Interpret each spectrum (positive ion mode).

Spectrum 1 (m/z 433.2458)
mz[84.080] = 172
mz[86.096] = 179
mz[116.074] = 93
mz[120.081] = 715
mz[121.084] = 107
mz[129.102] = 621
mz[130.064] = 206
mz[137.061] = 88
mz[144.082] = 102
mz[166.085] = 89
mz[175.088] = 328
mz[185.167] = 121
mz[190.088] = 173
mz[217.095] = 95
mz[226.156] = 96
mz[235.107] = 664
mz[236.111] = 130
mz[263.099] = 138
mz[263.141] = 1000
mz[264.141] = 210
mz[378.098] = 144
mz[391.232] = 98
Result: Best ion formula, uncertain: C22H38KN2O4+. Another ion of the same compound would help confirm this. Confidence 0.61. Eluted at 236 s.
Peaks: 84.080 = C5H10N+; 86.096 = C5H12N+; 120.081 = C8H10N+; 129.102 = C6H13N2O+; 130.064 = C9H8N+; 137.061 = C8H9O2+; 144.082 = C10H10N+; 166.085 = C9H12NO2+; 190.088 = C11H12NO2+; 226.156 = C11H25KNO+; 391.232 = C20H36KN2O3+ (C2H2O lost)

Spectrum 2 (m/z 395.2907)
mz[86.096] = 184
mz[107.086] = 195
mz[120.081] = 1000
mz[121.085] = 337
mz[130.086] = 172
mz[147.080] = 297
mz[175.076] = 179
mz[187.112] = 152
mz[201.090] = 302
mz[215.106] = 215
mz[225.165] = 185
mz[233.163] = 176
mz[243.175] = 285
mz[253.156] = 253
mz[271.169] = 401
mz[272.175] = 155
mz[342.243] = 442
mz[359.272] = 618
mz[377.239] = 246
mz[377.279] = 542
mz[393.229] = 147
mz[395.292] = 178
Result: Best ion formula, uncertain: C22H39N2O4+. This scan alone may not settle the call. Confidence 0.79. Eluted at 236 s.
Peaks: 86.096 = C5H12N+; 107.086 = C8H11+; 120.081 = C8H10N+; 130.086 = C6H12NO2+; 147.080 = C10H11O+; 175.076 = C11H11O2+; 187.112 = C13H15O+; 201.090 = C13H13O2+; 215.106 = C14H15O2+; 233.163 = C14H21N2O+; 253.156 = C13H21N2O3+; 342.243 = C22H32NO2+ (2 H2O + NH3 lost); 359.272 = C22H35N2O2+ (2 H2O lost); 377.279 = C22H37N2O3+ (H2O lost); 395.292 = C22H39N2O4+ precursor

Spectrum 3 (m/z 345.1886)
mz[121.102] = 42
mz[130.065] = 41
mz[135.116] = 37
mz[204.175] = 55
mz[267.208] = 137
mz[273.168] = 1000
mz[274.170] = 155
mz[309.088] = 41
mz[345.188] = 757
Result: Tentatively CCCCOCCOCCOCCOCCOCCC(=O)O or a related isomer (C15H30O7, [M+Na]+). This scan alone may not settle the call. Confidence 0.50. Eluted at 237 s.
Peaks: 121.102 = C9H13+; 345.188 = C15H30NaO7+ precursor
Candidates for C15H30O7 [M+Na]+, with the chance of each: CCCCOCCOCCOCCOCCOCCC(=O)O 33%; other 67%

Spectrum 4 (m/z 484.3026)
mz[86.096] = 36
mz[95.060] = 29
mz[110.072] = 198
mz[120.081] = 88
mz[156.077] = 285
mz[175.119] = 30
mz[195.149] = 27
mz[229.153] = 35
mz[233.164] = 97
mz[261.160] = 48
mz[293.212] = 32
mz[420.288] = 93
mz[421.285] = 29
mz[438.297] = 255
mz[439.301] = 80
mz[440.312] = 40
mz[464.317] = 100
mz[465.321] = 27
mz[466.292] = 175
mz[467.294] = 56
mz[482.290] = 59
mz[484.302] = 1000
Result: Losses from the precursor: H2O to 466.292, CO2 to 440.312, CH2O2 to 438.297, CH2O2 + H2O to 420.288. Small ions: 86.096 C5H12N+. Tentative formulas, best first: C24H42N3O7+ (90% of fragment height). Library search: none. Eluted at 237 s.

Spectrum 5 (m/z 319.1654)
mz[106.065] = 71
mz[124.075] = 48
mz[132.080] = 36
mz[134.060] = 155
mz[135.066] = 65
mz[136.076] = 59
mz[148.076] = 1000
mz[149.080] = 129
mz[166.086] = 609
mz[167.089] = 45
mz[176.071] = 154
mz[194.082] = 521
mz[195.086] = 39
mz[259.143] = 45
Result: Likely formula C17H22N2O4 ([M+H]+, ion C17H23N2O4+). Confidence 0.87. Eluted at 238 s.
Peaks: 106.065 = C7H8N+; 124.075 = C7H10NO+; 134.060 = C8H8NO+; 135.066 = C5H11O4+; 136.076 = C8H10NO+; 148.076 = C9H10NO+; 166.086 = C9H12NO2+; 176.071 = C10H10NO2+; 194.082 = C10H12NO3+; 259.143 = C15H19N2O2+ (C2H4O2 lost)

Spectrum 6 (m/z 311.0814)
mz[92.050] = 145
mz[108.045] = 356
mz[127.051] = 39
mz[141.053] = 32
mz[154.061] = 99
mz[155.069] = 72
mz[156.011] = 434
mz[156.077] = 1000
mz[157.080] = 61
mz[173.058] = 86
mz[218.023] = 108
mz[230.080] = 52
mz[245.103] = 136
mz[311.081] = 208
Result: [M+H]+ of C12H14N4O4S, probably Sulfadimethoxine, COc1cc(NS(=O)(=O)c2ccc(N)cc2)nc(OC)n1. Class: Benzene and substituted derivatives. Confidence 0.79. Eluted at 241 s.
Peaks: 92.050 = C6H6N+; 108.045 = C6H6NO+; 154.061 = C6H8N3O2+; 155.069 = C8H11O3+; 156.011 = C6H6NO2S+; 156.077 = C6H10N3O2+; 218.023 = C6H8N3O4S+ (C6H7N lost); 245.103 = C12H13N4O2+ (H2O2S lost); 311.081 = C12H15N4O4S+ precursor
Candidates for C12H14N4O4S [M+H]+, with the chance of each: Sulfadimethoxine, COc1cc(NS(=O)(=O)c2ccc(N)cc2)nc(OC)n1 79%; sulphamoprine, COc1cc(OC)nc(NS(=O)(=O)c2ccc(N)cc2)n1 9%; Sulfadoxine, COc1ncnc(NS(=O)(=O)c2ccc(N)cc2)c1OC 5%; other 7%

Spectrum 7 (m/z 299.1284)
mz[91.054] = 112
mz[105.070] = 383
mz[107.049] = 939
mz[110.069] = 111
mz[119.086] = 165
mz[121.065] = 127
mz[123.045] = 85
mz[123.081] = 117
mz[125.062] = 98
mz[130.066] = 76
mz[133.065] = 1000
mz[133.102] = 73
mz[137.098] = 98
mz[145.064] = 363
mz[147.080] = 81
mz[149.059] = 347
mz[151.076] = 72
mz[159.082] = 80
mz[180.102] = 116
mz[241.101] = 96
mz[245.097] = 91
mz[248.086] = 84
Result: Likely Enterolactone, O=C1OCC(Cc2cccc(O)c2)C1Cc1cccc(O)c1 or a close isomer (C18H18O4, [M+H]+). Confidence 0.76. Eluted at 241 s.
Peaks: 91.054 = C7H7+; 105.070 = C8H9+; 107.049 = C7H7O+; 119.086 = C9H11+; 121.065 = C8H9O+; 123.045 = C7H7O2+; 123.081 = C8H11O+; 133.065 = C9H9O+; 133.102 = C10H13+; 145.064 = C10H9O+; 147.080 = C10H11O+; 149.059 = C9H9O2+; 151.076 = C9H11O2+; 159.082 = C11H11O+; 245.097 = C18H13O+ (3 H2O lost)
Candidates for C18H18O4 [M+H]+, with the chance of each: Enterolactone, O=C1OCC(Cc2cccc(O)c2)C1Cc1cccc(O)c1 10%; other 90%

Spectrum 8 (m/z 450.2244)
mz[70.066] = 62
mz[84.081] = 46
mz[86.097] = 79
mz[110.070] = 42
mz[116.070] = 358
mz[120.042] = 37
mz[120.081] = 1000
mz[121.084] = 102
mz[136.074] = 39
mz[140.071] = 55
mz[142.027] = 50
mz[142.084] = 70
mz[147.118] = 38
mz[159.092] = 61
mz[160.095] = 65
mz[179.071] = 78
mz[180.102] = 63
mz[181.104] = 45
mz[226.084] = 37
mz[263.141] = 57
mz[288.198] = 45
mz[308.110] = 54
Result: Likely formula C22H31N3O7 ([M+H]+, ion C22H32N3O7+). This scan alone may not settle the call. Confidence 0.87. Eluted at 241 s.
Peaks: 70.066 = C4H8N+; 84.081 = C5H10N+; 86.097 = C5H12N+; 110.070 = C5H8N3+; 116.070 = C5H10NO2+; 120.081 = C8H10N+; 140.071 = C7H10NO2+; 159.092 = C10H11N2+; 179.071 = C10H11O3+; 180.102 = C10H14NO2+; 288.198 = C18H26NO2+; 308.110 = C15H18NO6+

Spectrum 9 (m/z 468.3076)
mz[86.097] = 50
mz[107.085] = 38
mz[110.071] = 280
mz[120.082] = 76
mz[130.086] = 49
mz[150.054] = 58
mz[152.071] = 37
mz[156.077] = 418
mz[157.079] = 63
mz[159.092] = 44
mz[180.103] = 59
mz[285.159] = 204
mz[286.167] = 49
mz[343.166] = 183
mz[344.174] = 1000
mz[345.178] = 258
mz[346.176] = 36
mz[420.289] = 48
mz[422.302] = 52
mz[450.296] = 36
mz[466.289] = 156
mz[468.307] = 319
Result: Best ion formula, uncertain: C24H42N3O6+. This scan alone may not settle the call. Much of the strong signal is not assigned to this ion. Eluted at 243 s.

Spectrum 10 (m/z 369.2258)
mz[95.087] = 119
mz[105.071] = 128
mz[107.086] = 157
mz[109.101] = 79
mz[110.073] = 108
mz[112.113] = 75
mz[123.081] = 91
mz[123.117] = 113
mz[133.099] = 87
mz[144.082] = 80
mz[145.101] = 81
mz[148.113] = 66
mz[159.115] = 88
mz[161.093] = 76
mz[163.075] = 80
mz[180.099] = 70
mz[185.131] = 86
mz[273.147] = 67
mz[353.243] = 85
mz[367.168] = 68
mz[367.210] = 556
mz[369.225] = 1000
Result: Small ions: 148.113 C10H14N+, 145.101 C11H13+, 123.117 C9H15+, 112.113 C7H14N+, 109.101 C8H13+, 107.086 C8H11+, 105.071 C8H9+, 95.087 C7H11+. Formula: undetermined. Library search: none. Eluted at 243 s.

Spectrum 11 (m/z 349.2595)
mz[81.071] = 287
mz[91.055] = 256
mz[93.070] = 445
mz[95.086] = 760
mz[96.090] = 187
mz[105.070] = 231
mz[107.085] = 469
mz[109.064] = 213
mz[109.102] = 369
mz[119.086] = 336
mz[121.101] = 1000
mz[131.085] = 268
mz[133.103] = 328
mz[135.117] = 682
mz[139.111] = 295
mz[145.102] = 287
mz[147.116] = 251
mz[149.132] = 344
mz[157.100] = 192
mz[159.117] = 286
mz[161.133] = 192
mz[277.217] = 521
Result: Likely formula C18H36O6 ([M+H]+, ion C18H37O6+). Confidence 0.89. Eluted at 244 s.
Peaks: 81.071 = C6H9+; 91.055 = C7H7+; 93.070 = C7H9+; 95.086 = C7H11+; 105.070 = C8H9+; 107.085 = C8H11+; 109.064 = C7H9O+; 109.102 = C8H13+; 119.086 = C9H11+; 121.101 = C9H13+; 131.085 = C10H11+; 135.117 = C10H15+; 139.111 = C9H15O+; 145.102 = C11H13+; 147.116 = C11H15+; 149.132 = C11H17+; 157.100 = C12H13+; 159.117 = C12H15+; 161.133 = C12H17+; 277.217 = C18H29O2+ (H8O4 lost)

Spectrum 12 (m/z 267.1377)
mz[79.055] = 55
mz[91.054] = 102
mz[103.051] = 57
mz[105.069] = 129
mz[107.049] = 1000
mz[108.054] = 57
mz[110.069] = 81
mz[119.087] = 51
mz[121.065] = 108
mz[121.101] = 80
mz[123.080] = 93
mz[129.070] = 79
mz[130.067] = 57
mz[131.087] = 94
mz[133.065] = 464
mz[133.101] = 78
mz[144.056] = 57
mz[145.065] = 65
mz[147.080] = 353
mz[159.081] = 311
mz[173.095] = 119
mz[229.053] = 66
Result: Likely formula C18H18O2 ([M+H]+, ion C18H19O2+). Confidence 0.74. Eluted at 246 s.
Peaks: 79.055 = C6H7+; 91.054 = C7H7+; 105.069 = C8H9+; 107.049 = C7H7O+; 119.087 = C9H11+; 121.065 = C8H9O+; 121.101 = C9H13+; 123.080 = C8H11O+; 129.070 = C10H9+; 133.065 = C9H9O+; 133.101 = C10H13+; 145.065 = C10H9O+; 147.080 = C10H11O+; 159.081 = C11H11O+; 173.095 = C12H13O+ (C6H6O lost)
Candidates for C18H18O2 [M+H]+, with the chance of each: 4b,5,6,10b,11,12-hexahydrochrysene-2,8-diol, Oc1ccc2c(c1)CCC1c3ccc(O)cc3CCC21 7%; Oc1ccc2c(c1)CCC1(C2)Cc2ccc(O)cc2C1 5%; Oc1ccc2c(c1)CC1(CC2)Cc2ccc(O)cc2C1 4%; other 84%

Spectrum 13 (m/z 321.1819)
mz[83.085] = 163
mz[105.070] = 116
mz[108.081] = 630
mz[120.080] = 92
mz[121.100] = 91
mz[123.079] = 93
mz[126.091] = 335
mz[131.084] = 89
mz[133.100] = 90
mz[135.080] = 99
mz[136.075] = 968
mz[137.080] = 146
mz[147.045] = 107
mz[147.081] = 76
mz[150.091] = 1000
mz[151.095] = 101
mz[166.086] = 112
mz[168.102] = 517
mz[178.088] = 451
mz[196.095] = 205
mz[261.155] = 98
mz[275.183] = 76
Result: Likely formula C17H24N2O4 ([M+H]+, ion C17H25N2O4+). Confidence 0.86. Eluted at 247 s.
Peaks: 83.085 = C6H11+; 105.070 = C8H9+; 108.081 = C7H10N+; 120.080 = C8H10N+; 121.100 = C9H13+; 123.079 = C8H11O+; 126.091 = C7H12NO+; 131.084 = C10H11+; 133.100 = C10H13+; 135.080 = C9H11O+; 136.075 = C8H10NO+; 147.045 = C9H7O2+; 147.081 = C10H11O+; 150.091 = C9H12NO+; 166.086 = C9H12NO2+; 168.102 = C9H14NO2+; 196.095 = C10H14NO3+

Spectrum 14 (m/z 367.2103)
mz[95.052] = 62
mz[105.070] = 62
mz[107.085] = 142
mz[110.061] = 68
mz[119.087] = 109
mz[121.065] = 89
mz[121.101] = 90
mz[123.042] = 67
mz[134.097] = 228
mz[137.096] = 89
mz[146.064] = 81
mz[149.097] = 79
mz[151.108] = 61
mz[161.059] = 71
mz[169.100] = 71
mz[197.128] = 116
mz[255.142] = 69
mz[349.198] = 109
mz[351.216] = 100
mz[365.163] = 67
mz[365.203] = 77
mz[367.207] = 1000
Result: Losses from the precursor: H2O to 349.198. Small ions: 134.097 C9H12N+, 121.101 C9H13+, 110.061 C6H8NO+, 105.070 C8H9+. Formula: undetermined. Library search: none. Eluted at 250 s.

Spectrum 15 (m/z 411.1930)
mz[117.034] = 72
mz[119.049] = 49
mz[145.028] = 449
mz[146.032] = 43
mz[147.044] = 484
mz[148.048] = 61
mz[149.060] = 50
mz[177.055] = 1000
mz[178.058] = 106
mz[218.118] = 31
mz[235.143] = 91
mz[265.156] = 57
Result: [M+H]+ of C23H26N2O5, probably COc1cc(C=CC(=O)NCCCCNC(=O)C=Cc2ccc(O)cc2)ccc1O. Class: Cinnamic acids and derivatives. Confidence 0.72. Eluted at 252 s.
Peaks: 117.034 = C8H5O+; 119.049 = C8H7O+; 145.028 = C9H5O2+; 147.044 = C9H7O2+ coumaroyl acylium; 149.060 = C9H9O2+; 177.055 = C10H9O3+ feruloyl acylium; 235.143 = C13H19N2O2+
Candidates for C23H26N2O5 [M+H]+, with the chance of each: COc1cc(C=CC(=O)NCCCCNC(=O)C=Cc2ccc(O)cc2)ccc1O 72%; Coumaroyl feruloylputrescine, COc1cc(C=CC(=O)N(CCCCN)C(=O)C=Cc2ccc(O)cc2)ccc1O 4%; other 24%

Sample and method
Source: Mus musculus
MS platform: maXis
Preparation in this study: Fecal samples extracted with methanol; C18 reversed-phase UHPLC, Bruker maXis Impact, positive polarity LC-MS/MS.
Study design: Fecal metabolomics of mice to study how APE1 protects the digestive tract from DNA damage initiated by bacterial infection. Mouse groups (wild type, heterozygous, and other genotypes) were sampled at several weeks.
Sample: material: feces; extract: methanol; method: C18 RP-UHPLC, positive mode, maXis Impact
Title: SEED Mouse Fecal
